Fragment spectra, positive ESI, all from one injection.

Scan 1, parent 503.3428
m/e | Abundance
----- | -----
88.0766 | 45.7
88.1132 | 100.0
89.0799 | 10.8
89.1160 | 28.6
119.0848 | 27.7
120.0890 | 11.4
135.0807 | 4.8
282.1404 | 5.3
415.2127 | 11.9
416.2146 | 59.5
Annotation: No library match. No formula scored well. Small ions: 119.0848 C9H11+, 88.0766 C4H10NO+. Retention time: 34 s.

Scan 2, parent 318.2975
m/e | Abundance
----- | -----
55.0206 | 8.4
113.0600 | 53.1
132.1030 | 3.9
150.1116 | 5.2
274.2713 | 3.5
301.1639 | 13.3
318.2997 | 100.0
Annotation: Best ion formula, uncertain: C18H40NO3+. Confidence 0.71. Retention time: 39 s.
Peak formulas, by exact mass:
  113.0600 = C6H9O2+
  150.1116 = C6H16NO3+ loss of C12H24
  318.2997 = C18H40NO3+ precursor

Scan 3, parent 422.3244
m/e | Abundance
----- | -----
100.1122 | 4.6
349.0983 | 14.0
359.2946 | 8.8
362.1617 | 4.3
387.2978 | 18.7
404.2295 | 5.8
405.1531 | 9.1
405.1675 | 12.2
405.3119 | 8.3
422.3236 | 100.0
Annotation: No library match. No formula scored well. Small ions: 100.1122 C6H14N+. Retention time: 67 s.

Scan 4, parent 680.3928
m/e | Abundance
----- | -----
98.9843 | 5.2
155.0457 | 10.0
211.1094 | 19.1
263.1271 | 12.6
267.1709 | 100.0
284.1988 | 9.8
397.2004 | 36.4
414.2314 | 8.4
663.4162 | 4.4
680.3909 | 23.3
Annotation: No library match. Ranked ion formulas (unconfirmed): C36H59NO9P+ (score 0.34, explains 81%); C35H58N3O8S+ (score 0.18, explains 82%). Retention time: 69 s.

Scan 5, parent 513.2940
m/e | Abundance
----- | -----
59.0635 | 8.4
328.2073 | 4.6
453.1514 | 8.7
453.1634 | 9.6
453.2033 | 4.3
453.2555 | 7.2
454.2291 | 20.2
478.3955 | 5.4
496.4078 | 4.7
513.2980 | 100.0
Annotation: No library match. No formula scored well. Retention time: 74 s.

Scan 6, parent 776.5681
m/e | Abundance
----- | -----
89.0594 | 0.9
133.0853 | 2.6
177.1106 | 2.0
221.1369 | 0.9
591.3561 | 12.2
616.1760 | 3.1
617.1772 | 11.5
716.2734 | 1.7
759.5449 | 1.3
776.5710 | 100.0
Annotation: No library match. No formula scored well. Neutral losses: NH3 to 759.5449. Small ions: 89.0594 C4H9O2+. Retention time: 79 s.

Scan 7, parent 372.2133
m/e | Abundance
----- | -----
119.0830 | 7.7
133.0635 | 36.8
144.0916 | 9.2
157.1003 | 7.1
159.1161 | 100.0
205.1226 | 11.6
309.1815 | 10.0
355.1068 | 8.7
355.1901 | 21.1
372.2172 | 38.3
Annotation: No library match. No formula scored well. Small ions: 159.1161 C12H15+, 157.1003 C12H13+. Retention time: 93 s.

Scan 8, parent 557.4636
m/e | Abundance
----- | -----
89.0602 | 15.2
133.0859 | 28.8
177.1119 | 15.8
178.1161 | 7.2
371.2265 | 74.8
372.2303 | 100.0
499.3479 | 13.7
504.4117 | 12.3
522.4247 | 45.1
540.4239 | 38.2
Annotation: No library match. No formula scored well. Neutral losses: H2O + NH3 to 522.4247. Small ions: 89.0602 C4H9O2+. Retention time: 93 s.

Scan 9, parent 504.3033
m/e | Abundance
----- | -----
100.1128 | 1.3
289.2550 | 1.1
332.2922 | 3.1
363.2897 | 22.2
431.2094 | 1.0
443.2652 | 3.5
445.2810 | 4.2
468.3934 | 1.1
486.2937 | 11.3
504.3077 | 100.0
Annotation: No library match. Ranked ion formulas (unconfirmed): C27H42N3O6+ (score 0.09, explains 64%). Neutral losses: H2O to 486.2937. Small ions: 100.1128 C6H14N+. Retention time: 99 s.

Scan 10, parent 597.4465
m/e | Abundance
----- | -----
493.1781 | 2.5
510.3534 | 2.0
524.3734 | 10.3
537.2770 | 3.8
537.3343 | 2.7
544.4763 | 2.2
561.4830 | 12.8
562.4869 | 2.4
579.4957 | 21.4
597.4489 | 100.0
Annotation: Best ion formula, uncertain: C36H62NaO5+. This ion alone may not settle the call. Retention time: 137 s.

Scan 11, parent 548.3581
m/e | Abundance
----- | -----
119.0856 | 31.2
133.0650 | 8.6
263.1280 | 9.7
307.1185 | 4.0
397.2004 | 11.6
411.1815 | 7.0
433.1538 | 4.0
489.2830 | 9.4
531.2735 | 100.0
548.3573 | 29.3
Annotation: Best ion formula, uncertain: C26H54NNaO7P+. The selected precursor is its M+2 isotope peak. Retention time: 147 s.

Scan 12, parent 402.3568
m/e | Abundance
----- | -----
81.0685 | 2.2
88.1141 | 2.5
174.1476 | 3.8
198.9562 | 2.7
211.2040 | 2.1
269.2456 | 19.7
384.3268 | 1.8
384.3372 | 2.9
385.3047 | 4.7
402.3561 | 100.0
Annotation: Best ion formula, uncertain: C23H48NO4+. Confidence 0.73. Retention time: 180 s.
Peak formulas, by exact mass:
  174.1476 = C9H20NO2+
  211.2040 = C14H27O+ loss of C9H21NO3
  269.2456 = C17H33O2+ loss of C6H15NO2
  402.3561 = C23H48NO4+ precursor

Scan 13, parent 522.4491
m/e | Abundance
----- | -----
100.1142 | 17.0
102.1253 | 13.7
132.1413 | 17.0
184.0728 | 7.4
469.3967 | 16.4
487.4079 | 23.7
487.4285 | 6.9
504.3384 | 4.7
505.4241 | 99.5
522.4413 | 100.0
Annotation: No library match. Ranked ion formulas (unconfirmed): C32H60NO4+ (score 0.53, explains 41%). Neutral losses: NH3 to 505.4241. Retention time: 201 s.

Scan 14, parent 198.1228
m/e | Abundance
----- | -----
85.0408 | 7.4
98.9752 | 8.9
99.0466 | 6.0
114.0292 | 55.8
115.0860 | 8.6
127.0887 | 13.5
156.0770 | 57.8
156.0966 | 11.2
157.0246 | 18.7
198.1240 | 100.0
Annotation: Best ion formula, uncertain: C9H16N3O2+. This spectrum alone may not be enough to confirm it. Confidence 0.70. Retention time: 211 s.
Peak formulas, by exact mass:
  114.0292 = C3H4N3O2+ loss of C6H12
  115.0860 = C5H11N2O+ loss of C4H5NO
  156.0770 = C6H10N3O2+ loss of C3H6
  198.1240 = C9H16N3O2+ precursor

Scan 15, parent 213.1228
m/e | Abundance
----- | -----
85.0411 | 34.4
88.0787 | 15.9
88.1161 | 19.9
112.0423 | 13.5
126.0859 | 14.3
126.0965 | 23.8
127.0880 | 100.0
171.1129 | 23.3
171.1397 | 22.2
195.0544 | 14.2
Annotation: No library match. No formula scored well. Neutral losses: C2H2O to 171.1129. Retention time: 213 s.

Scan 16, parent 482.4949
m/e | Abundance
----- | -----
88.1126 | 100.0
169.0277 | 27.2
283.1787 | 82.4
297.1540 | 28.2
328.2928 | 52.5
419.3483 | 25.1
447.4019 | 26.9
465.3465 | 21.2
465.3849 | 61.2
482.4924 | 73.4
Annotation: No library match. No formula scored well. Small ions: 88.1126 C5H14N+. Retention time: 224 s.

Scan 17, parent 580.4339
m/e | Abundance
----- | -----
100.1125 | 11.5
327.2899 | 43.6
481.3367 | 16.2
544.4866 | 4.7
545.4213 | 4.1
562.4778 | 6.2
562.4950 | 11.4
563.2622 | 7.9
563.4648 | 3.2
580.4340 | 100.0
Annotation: Probably PE O-25:0, C30H62NO7P, as [M+H]+. Confidence 0.79. Retention time: 225 s.
Peak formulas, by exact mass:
  100.1125 = C6H14N+
  327.2899 = C20H39O3+
  580.4340 = C30H63NO7P+ precursor

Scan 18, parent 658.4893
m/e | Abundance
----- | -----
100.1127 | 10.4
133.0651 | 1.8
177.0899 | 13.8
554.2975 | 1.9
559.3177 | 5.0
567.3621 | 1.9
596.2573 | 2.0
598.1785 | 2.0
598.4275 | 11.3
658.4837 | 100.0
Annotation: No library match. Ranked ion formulas (unconfirmed): C36H68NO9+ (score 0.14, explains 45%). Small ions: 100.1127 C6H14N+. Retention time: 225 s.

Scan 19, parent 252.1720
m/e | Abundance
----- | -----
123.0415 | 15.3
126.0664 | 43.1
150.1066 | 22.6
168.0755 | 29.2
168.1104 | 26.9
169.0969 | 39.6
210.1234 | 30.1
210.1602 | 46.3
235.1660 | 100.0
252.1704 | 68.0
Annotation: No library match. No formula scored well. Retention time: 226 s.

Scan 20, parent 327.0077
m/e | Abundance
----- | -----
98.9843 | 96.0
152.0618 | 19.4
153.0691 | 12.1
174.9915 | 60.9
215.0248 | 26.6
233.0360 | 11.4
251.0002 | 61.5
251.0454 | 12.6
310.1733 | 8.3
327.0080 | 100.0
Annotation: Best ion formula, uncertain: C9H19Cl3O4P+. This spectrum alone may not be enough to confirm it. Retention time: 234 s.

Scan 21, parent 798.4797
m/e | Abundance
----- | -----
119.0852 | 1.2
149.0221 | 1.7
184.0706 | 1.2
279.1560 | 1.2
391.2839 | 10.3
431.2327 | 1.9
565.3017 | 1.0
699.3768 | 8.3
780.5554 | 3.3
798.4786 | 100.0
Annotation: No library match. No formula scored well. Small ions: 119.0852 C9H11+. Retention time: 248 s.

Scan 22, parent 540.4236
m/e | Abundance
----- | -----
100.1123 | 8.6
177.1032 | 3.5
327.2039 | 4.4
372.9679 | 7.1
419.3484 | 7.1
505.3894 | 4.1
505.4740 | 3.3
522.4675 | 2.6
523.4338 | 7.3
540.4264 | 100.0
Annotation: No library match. No formula scored well. Small ions: 100.1123 C6H14N+. Retention time: 291 s.

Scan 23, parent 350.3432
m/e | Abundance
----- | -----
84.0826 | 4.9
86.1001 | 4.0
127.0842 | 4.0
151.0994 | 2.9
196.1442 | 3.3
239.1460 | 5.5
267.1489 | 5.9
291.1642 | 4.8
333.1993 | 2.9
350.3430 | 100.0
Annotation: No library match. No formula scored well. Retention time: 298 s.

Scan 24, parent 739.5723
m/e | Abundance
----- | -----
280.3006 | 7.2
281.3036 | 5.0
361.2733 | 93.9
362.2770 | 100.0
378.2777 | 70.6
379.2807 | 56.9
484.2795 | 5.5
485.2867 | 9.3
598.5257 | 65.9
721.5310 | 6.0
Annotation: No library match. Ranked ion formulas (unconfirmed): C42H80N2O6P+ (score 0.10, explains 91%). Retention time: 418 s.

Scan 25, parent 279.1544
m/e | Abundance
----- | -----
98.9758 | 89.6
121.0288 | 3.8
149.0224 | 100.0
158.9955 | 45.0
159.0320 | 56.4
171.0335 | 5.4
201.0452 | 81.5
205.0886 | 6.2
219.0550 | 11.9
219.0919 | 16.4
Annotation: Reads as calcium adduct ion (CaC10H27N2O4+). Confidence 0.73. Retention time: 424 s.

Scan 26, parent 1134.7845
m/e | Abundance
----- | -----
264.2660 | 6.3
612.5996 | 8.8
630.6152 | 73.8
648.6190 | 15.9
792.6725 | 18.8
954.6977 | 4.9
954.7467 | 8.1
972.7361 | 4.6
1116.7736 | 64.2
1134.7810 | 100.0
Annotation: Likely formula C60H111NO18 ([M+H]+, ion C60H112NO18+). Confidence 0.97. Retention time: 447 s.
Peak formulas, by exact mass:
  630.6152 = C42H80NO2+
  648.6190 = C46H80O+•
  792.6725 = C48H90NO7+
  954.6977 = C57H96NO10+ loss of C3H16O8
  954.7467 = C51H104NO14+ loss of C9H8O4
  972.7361 = C54H102NO13+ loss of C6H10O5
  1116.7736 = C60H110NO17+ loss of H2O
  1134.7810 = C60H112NO18+ precursor
Candidates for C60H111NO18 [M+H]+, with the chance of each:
  13% CCCCCCCCCC=CCCC=CC(O)C(COC1OC(CO)C(OC2OC(CO)C(OC3OC(CO)C(O)C(O)C3O)C(O)C2O)C(O)C1O)NC(=O)CCCCCCCCCCCCCCCCCCCCCCC
  9% CCCCCCCCCCCCCCCCCCCCCCCCCCCCCC=CCCC=CC(O)C(COC1OC(CO)C(OC2OC(CO)C(OC3OC(CO)C(O)C(O)C3O)C(O)C2O)C(O)C1O)NC(=O)CCC
  5% CCCC=CCCC=CC(O)C(COC1OC(CO)C(OC2OC(CO)C(OC3OC(CO)C(O)C(O)C3O)C(O)C2O)C(O)C1O)NC(=O)CCCCCCCCCCCCCCCCCCCCCCCCCCCCC
  4% iGb3Cer d18:1/24:1, CCCCCCCCC=CCCCCCCCCCCCCCC(=O)NC(COC1OC(CO)C(OC2OC(CO)C(O)C(OC3OC(CO)C(O)C(O)C3O)C2O)C(O)C1O)C(O)C=CCCCCCCCCCCCCC
  4% CCCCCCCCCCCCCCCCCCCCCCCCCCCCC=CCCC=CC(O)C(COC1OC(CO)C(OC2OC(CO)C(OC3OC(CO)C(O)C(O)C3O)C(O)C2O)C(O)C1O)NC(=O)CCCC
  65% other

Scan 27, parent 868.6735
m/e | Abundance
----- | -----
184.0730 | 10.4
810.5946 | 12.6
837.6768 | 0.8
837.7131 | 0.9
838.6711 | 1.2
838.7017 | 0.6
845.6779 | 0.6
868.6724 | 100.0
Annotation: Tentatively the lipid PC 40:0 (C48H96NO8P, [M+Na]+). Confidence 0.59. Retention time: 491 s.
Peak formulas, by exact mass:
  810.5946 = C44H86NNaO8P+ loss of C4H10
  868.6724 = C48H96NNaO8P+ precursor

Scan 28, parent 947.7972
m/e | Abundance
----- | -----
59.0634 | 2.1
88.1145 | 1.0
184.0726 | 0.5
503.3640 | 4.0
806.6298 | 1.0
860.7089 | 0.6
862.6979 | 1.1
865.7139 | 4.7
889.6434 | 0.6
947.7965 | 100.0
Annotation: Best ion formula, uncertain: C57H107N2O8+. This ion alone may not settle the call. Confidence 0.59. Retention time: 524 s.
Peak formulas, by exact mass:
  184.0726 = C9H12O4+•
  860.7089 = C53H96O8+•
  862.6979 = C51H94N2O8+•
  865.7139 = C55H95NO6+•
  947.7965 = C57H107N2O8+ precursor

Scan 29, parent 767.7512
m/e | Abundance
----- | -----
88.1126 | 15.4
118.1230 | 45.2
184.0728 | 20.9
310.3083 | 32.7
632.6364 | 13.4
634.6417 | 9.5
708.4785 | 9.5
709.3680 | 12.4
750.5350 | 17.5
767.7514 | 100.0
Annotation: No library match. No formula scored well. Small ions: 118.1230 C6H16NO+, 88.1126 C5H14N+. Retention time: 533 s.

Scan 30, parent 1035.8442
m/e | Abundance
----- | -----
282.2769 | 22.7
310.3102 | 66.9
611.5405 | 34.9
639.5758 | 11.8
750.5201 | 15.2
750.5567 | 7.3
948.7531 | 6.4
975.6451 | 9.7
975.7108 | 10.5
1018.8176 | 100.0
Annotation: Best ion formula, uncertain: C61H116N2O8P+. Confidence 0.64. Retention time: 536 s.
Peak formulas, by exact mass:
  282.2769 = C18H36NO+
  310.3102 = C20H40NO+
  750.5201 = C43H75O8P+•
  1018.8176 = C61H113NO8P+ loss of NH3

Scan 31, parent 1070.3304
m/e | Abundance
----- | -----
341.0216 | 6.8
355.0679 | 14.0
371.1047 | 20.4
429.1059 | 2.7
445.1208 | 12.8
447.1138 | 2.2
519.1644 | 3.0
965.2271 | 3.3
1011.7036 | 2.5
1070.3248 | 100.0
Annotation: Reads as siloxane background ion. Confidence 0.95. Retention time: 537 s.

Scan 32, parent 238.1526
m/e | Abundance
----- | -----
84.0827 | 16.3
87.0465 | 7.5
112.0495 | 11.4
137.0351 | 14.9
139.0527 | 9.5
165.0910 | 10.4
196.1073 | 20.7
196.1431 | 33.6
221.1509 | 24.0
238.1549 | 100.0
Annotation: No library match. No formula scored well. Neutral losses: C2H2O to 196.1431. Small ions: 112.0495 C4H6N3O+. Retention time: 542 s.

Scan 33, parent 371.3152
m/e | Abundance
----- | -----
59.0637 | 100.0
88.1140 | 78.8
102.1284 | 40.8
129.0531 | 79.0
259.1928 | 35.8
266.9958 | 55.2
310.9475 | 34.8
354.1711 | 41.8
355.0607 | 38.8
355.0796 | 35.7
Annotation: Best ion formula, uncertain: C22H43O4+. Retention time: 545 s.

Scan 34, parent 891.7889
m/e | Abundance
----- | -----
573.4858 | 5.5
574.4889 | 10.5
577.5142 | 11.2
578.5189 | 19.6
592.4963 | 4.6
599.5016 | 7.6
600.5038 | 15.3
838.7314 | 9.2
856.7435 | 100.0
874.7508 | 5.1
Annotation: Best ion formula, uncertain: C55H104NO7+. The selected precursor is its M+1 isotope peak. Retention time: 557 s.

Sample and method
Run type: pooled QC
Method: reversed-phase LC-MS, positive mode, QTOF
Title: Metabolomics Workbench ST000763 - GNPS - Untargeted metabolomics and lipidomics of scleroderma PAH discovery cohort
